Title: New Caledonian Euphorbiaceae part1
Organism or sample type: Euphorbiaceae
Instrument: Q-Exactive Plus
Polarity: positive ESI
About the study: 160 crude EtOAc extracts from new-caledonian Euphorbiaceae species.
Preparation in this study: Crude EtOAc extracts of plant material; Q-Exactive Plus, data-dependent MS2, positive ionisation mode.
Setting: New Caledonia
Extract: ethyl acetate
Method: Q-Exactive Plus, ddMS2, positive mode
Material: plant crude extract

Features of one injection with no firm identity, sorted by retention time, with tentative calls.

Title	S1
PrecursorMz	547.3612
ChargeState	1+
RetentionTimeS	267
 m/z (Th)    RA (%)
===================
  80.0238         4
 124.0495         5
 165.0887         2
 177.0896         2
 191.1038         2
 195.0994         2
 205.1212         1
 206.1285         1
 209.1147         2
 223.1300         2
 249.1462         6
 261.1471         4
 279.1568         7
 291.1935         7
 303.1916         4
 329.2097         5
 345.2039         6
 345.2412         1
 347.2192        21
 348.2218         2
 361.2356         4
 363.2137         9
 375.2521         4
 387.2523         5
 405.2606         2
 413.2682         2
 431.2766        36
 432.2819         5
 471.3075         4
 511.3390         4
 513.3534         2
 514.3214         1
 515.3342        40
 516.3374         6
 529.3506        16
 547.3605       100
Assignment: Low-mass fragments fit 80.0238 C3H2N3+. Formula: undetermined. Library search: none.

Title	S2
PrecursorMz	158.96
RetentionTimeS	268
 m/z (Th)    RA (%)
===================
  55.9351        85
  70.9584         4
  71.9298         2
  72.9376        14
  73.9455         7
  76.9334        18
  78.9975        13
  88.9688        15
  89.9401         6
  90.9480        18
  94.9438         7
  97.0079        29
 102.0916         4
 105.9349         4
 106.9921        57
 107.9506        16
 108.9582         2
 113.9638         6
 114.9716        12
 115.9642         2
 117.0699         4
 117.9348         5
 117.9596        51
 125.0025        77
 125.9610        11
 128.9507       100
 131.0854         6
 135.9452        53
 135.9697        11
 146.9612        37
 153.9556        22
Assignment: Reads as inorganic or metal-containing ion. Confidence 0.80.

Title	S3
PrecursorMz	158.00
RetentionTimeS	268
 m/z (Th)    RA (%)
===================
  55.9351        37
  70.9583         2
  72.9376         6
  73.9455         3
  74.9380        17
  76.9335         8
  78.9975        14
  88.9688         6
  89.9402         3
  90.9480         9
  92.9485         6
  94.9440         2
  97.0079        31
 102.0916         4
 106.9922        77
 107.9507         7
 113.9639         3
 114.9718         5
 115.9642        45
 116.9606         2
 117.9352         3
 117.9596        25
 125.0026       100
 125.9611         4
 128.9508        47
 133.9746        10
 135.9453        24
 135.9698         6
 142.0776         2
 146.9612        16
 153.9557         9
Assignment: Reads as inorganic or metal-containing ion. Confidence 0.80.

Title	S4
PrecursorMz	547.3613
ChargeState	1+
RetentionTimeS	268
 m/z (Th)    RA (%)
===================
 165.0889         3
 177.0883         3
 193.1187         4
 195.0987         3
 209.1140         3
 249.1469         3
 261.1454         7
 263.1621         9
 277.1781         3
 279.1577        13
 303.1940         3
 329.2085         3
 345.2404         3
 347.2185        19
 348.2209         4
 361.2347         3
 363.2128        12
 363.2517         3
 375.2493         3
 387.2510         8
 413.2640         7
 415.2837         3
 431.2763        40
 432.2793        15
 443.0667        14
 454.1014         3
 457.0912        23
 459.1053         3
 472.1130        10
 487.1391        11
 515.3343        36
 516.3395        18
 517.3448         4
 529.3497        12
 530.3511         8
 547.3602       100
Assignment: Formula: undetermined. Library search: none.

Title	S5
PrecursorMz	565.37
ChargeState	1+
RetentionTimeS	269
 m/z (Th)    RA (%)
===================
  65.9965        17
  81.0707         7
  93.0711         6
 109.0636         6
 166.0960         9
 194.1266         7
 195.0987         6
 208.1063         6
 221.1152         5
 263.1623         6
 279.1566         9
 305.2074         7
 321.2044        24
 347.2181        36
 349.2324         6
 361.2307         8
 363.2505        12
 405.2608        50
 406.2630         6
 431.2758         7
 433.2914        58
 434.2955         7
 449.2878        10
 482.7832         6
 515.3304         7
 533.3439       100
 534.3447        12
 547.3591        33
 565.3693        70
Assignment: Low-mass fragments fit 81.0707 C6H9+. Formula: undetermined. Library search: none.

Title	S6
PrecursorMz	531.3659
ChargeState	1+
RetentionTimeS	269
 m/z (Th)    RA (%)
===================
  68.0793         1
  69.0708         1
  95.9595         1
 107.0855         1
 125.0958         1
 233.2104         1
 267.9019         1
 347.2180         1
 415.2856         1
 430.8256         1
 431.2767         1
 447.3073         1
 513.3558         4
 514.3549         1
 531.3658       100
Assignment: Low-mass fragments fit 107.0855 C8H11+, 69.0708 C5H9+. Formula: undetermined. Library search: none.

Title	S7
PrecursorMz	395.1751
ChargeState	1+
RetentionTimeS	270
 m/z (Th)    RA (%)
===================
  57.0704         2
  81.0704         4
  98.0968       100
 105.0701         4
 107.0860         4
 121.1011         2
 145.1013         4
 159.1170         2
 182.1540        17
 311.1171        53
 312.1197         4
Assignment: Low-mass fragments fit 98.0968 C6H12N+. Formula: undetermined. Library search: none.

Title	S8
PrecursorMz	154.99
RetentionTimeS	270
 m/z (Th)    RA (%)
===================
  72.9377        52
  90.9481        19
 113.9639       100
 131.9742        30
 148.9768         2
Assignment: Reads as inorganic or metal-containing ion. Confidence 0.80.

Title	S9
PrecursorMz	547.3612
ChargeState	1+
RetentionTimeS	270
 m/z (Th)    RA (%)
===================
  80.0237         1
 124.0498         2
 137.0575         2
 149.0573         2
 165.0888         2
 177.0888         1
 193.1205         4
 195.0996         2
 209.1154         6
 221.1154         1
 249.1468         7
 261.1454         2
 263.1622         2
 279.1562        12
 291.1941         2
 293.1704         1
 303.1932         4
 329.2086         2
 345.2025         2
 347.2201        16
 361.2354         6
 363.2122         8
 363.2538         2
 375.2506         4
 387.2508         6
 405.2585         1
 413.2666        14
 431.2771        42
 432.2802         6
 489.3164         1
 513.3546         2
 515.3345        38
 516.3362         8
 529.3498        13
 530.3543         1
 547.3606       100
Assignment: Formula: undetermined. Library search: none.

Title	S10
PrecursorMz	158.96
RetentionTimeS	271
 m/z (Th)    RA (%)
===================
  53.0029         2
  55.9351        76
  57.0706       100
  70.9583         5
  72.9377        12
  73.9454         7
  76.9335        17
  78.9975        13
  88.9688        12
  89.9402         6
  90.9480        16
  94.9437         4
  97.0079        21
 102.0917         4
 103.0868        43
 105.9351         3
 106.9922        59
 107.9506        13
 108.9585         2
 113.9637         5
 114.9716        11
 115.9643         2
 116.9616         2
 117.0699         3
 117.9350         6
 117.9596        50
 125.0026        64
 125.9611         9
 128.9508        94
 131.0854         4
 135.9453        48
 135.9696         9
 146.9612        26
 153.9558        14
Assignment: Reads as inorganic or metal-containing ion. Confidence 0.80.

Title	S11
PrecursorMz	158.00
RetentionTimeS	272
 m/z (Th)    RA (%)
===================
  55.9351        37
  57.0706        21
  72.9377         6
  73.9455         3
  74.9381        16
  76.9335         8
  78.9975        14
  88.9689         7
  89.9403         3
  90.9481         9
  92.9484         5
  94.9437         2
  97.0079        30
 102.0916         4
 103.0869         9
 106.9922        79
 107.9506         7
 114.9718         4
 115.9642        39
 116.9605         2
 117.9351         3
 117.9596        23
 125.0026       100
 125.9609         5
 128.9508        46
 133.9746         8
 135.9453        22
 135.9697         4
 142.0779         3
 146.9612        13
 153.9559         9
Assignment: Reads as inorganic or metal-containing ion. Confidence 0.80.

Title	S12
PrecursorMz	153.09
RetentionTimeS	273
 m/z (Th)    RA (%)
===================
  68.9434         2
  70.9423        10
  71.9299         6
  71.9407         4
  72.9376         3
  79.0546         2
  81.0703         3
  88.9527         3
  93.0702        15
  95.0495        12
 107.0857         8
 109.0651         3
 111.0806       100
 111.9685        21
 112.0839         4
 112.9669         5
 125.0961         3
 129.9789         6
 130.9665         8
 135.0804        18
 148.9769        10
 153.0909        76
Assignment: Low-mass fragments fit 111.0806 C7H11O+, 107.0857 C8H11+, 95.0495 C6H7O+, 93.0702 C7H9+. Formula: undetermined. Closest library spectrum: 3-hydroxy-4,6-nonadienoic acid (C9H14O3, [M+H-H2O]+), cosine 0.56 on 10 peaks; too weak to name it.

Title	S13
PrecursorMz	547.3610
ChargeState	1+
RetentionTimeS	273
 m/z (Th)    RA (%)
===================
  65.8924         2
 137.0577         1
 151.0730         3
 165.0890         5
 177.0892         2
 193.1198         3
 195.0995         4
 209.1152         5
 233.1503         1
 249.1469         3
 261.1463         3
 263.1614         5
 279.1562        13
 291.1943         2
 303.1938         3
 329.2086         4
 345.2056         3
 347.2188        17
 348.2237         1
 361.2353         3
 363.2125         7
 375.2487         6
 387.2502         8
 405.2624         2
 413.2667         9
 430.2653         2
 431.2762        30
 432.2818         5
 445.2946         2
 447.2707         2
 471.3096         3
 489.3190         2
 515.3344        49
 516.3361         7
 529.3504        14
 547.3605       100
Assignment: Formula: undetermined. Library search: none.

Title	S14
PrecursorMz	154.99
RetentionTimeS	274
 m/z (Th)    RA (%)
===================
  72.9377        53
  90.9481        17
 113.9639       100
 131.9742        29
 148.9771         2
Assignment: Reads as inorganic or metal-containing ion. Confidence 0.80.

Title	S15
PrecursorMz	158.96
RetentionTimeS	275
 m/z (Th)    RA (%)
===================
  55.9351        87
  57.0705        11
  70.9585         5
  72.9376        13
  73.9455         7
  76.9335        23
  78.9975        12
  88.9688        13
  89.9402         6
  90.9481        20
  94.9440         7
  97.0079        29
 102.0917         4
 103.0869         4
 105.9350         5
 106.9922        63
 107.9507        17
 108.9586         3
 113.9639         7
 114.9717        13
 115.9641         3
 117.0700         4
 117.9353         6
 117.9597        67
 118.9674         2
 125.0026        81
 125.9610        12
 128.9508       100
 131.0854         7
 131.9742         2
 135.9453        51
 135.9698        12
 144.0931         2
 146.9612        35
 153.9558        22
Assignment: Reads as inorganic or metal-containing ion. Confidence 0.80.

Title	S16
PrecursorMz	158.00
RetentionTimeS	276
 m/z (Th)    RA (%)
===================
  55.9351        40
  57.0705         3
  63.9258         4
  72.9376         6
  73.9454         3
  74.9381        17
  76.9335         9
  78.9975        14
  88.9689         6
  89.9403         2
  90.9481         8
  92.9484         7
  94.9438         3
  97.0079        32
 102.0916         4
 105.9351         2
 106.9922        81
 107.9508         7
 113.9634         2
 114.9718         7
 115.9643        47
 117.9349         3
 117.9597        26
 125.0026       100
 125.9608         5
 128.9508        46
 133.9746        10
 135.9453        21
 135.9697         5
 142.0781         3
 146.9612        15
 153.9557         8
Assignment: Reads as inorganic or metal-containing ion. Confidence 0.80.
